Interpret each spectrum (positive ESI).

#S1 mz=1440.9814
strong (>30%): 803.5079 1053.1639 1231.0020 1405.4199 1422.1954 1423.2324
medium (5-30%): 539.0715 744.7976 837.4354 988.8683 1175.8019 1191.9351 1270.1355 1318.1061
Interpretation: Best ion formula, uncertain: C79H144NO17P2+. Some main peaks are unassigned, so the spectrum may be mixed. Observed at 65.0 min.

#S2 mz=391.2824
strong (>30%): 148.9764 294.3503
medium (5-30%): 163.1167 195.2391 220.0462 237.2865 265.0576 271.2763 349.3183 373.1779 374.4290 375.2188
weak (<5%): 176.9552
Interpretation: Best ion formula, uncertain: C24H39O4+. A better scan would help confirm this. Some main peaks are unassigned, so the spectrum may be mixed. Observed at 65.1 min.

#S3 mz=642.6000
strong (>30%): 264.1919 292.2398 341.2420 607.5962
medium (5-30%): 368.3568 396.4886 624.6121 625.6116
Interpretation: Best ion formula, uncertain: C39H80NO5+. Class: Sphingolipids. Confidence 0.84. Observed at 65.2 min.
Peak assignments: 292.2398 = C19H32O2+•

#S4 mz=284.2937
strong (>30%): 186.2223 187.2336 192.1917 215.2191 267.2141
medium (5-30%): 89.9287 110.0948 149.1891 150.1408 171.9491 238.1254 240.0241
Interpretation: Best ion formula, uncertain: C18H38NO+. Observed at 65.2 min.

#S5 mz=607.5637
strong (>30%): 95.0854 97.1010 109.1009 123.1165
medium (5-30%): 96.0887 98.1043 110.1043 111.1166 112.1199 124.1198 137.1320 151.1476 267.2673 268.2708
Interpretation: The ion is C39H75O4+. Class: Glycerolipids. Confidence 1.00. Observed at 65.2 min.
Peak assignments: 95.0854 = C7H11+; 97.1010 = C7H13+; 109.1009 = C8H13+; 111.1166 = C8H15+; 123.1165 = C9H15+; 137.1320 = C10H17+; 151.1476 = C11H19+; 267.2673 = C18H35O+

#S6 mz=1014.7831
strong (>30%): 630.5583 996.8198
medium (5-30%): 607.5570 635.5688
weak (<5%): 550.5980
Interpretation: Best ion formula, uncertain: C61H109NO8P+. Confidence 0.51. Observed at 65.3 min.

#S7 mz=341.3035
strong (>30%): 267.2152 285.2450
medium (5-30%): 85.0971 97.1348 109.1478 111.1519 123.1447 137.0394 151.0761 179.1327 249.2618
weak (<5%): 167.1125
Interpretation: Best ion formula, uncertain: C21H41O3+. A better scan would help confirm this. Observed at 65.3 min.

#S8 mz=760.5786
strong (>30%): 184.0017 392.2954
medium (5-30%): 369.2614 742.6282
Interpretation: Best ion formula, uncertain: C42H83NO8P+. A better scan would help confirm this. Observed at 65.4 min.

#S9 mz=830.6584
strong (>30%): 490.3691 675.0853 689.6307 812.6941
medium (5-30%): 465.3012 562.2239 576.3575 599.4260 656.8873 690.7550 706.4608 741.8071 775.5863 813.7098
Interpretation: Best ion formula, uncertain: C47H93NO8P+. A better scan would help confirm this. Observed at 65.4 min.

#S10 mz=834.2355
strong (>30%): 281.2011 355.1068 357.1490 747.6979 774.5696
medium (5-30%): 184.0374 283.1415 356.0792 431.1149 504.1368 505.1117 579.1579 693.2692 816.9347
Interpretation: Reads as siloxane background ion. A better scan would help confirm this. Confidence 0.93. Observed at 65.4 min.

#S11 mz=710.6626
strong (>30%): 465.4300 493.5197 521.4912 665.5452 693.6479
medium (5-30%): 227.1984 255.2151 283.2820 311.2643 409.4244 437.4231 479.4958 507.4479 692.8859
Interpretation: Best ion formula, uncertain: C44H88NO5+. Observed at 65.5 min.

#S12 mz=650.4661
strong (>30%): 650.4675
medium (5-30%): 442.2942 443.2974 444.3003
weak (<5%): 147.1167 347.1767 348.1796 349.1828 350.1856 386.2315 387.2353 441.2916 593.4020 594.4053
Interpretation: Losses from the precursor: C4H8 to 594.4053. By mass alone: 147.1167 C11H15+. No confident formula. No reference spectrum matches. Observed at 65.5 min.

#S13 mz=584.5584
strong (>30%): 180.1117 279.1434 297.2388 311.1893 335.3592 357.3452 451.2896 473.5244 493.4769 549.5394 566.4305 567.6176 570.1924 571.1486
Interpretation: The ion is C36H74NO4+. A better scan would help confirm this. Observed at 65.6 min.

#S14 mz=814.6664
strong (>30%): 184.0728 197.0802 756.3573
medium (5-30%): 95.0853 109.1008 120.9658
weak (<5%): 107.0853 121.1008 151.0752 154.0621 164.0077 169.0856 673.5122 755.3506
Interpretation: By mass alone: 109.1008 C8H13+, 95.0853 C7H11+. No confident formula. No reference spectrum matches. Observed at 65.6 min.

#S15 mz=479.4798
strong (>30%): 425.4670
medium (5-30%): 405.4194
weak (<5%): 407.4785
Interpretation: The ion is C32H63O2+. A better scan would help confirm this. Some main peaks are unassigned, so the spectrum may be mixed. Observed at 65.6 min.

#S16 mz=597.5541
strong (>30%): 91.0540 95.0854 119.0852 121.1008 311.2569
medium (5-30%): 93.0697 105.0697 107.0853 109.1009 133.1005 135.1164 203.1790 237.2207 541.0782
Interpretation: Candidate ion formulas, none certain: C36H73N2O4+ (96% of fragment height). Assuming C36H73N2O4+: peaks explained: 311.2569 C19H35O3+, 237.2207 C16H29O+, 203.1790 C15H23+, 135.1164 C10H15+, 133.1005 C10H13+, 121.1008 C9H13+, 119.0852 C9H11+, 109.1009 C8H13+, 107.0853 C8H11+, 105.0697 C8H9+, 95.0854 C7H11+, 93.0697 C7H9+, 91.0540 C7H7+. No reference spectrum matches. Observed at 65.7 min.

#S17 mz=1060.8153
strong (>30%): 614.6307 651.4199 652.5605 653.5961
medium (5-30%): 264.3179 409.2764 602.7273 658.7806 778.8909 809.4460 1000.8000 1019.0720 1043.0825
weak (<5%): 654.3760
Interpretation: Ion C63H113NO9P+, likely [M+H]+ of C63H112NO9P; structure open. The selected precursor is its M+2 isotope peak. Confidence 0.73. Observed at 65.7 min.

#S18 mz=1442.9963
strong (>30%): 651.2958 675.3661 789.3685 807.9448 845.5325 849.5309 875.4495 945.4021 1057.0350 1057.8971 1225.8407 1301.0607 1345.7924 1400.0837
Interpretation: Best ion formula, uncertain: C79H146NO17P2+. A better scan would help confirm this. Some main peaks are unassigned, so the spectrum may be mixed. Observed at 65.8 min.

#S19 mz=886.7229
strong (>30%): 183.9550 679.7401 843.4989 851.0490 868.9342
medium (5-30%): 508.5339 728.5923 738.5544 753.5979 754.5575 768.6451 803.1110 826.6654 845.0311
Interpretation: Best ion formula, uncertain: C51H101NO8P+. A better scan would help confirm this. Observed at 65.9 min.

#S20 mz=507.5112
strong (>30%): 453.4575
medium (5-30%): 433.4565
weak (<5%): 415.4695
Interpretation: Best ion formula, uncertain: C34H67O2+. A better scan would help confirm this. Some main peaks are unassigned, so the spectrum may be mixed. Observed at 65.9 min.

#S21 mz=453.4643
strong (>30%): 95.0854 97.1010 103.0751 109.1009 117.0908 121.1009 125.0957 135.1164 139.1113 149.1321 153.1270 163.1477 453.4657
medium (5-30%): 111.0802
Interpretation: Tentatively methyl nonacosanoate, CCCCCCCCCCCCCCCCCCCCCCCCCCCCC(=O)OC or a related isomer (C30H60O2, [M+H]+). Class: Fatty Acyls. Confidence 0.51. Observed at 65.9 min.
Peak assignments: 95.0854 = C7H11+; 97.1010 = C7H13+; 103.0751 = C5H11O2+; 109.1009 = C8H13+; 111.0802 = C7H11O+; 117.0908 = C6H13O2+; 121.1009 = C9H13+; 125.0957 = C8H13O+; 135.1164 = C10H15+; 139.1113 = C9H15O+; 149.1321 = C11H17+; 153.1270 = C10H17O+; 163.1477 = C12H19+; 453.4657 = C30H61O2+ (precursor)
Candidates for C30H60O2 [M+H]+, with the chance of each: methyl nonacosanoate, CCCCCCCCCCCCCCCCCCCCCCCCCCCCC(=O)OC, p=37%; ethyl octacosanoate, CCCCCCCCCCCCCCCCCCCCCCCCCCCC(=O)OCC, p=6%; Octyl docosanoate, CCCCCCCCCCCCCCCCCCCCCC(=O)OCCCCCCCC, p=4%; none of these, p=53%

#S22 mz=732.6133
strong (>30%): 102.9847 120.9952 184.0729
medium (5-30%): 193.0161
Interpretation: Candidate ion formulas, none certain: C42H86NO6S+ (91% of fragment height). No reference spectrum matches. Observed at 66.0 min.

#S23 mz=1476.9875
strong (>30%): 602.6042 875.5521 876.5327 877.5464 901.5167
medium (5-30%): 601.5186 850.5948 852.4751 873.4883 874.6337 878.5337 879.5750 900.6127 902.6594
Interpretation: Best ion formula, uncertain: C81H146NaO17P2+. The selected precursor is its M+1 isotope peak. Observed at 66.0 min.

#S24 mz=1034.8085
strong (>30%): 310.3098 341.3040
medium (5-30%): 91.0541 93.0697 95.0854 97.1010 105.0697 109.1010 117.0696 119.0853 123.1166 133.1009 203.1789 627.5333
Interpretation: By mass alone: 133.1009 C10H13+, 123.1166 C9H15+, 119.0853 C9H11+, 117.0696 C9H9+, 109.1010 C8H13+, 105.0697 C8H9+, 97.1010 C7H13+, 95.0854 C7H11+, 93.0697 C7H9+, 91.0541 C7H7+. No confident formula. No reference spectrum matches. Observed at 66.1 min.

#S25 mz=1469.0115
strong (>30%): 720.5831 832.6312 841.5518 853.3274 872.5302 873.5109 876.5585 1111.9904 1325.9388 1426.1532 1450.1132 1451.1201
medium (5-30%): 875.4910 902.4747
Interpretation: Best ion formula, uncertain: C81H148NO17P2+. A better scan would help confirm this. Some main peaks are unassigned, so the spectrum may be mixed. Observed at 66.2 min.

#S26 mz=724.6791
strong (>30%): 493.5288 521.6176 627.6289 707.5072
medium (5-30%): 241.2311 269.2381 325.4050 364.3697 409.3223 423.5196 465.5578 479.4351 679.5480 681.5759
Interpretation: Best ion formula, uncertain: C45H90NO5+. Observed at 66.3 min.

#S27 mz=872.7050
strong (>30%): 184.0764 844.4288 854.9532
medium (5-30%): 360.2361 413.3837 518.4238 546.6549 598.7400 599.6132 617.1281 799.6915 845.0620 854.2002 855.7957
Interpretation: Best ion formula, uncertain: C50H99NO8P+. Observed at 66.3 min.

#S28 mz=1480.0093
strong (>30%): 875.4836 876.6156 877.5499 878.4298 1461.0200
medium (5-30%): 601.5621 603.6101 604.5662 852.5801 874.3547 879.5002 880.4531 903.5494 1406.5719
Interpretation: Best ion formula, uncertain: C81H148NaO17P2+. The selected precursor is its M+2 isotope peak. Observed at 66.3 min.

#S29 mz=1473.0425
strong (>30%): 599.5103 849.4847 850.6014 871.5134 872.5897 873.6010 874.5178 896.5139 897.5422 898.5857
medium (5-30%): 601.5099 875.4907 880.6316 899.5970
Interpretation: Best ion formula, uncertain: C81H152NO17P2+. This ion alone may not settle the call. Some main peaks are unassigned, so the spectrum may be mixed. Observed at 66.4 min.

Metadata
Organism: Mus musculus
Instrument: LTQ Orbitrap Velos
Study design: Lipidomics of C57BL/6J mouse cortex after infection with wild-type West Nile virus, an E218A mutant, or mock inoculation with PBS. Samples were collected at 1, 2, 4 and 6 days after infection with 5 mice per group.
Treatment: West Nile virus E218A mutant
Time: 6 days
Material: brain cortex
Strain: C57BL/6J
Method: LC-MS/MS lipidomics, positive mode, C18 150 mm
Extract: MPLEx chloroform/methanol, lipid phase
Data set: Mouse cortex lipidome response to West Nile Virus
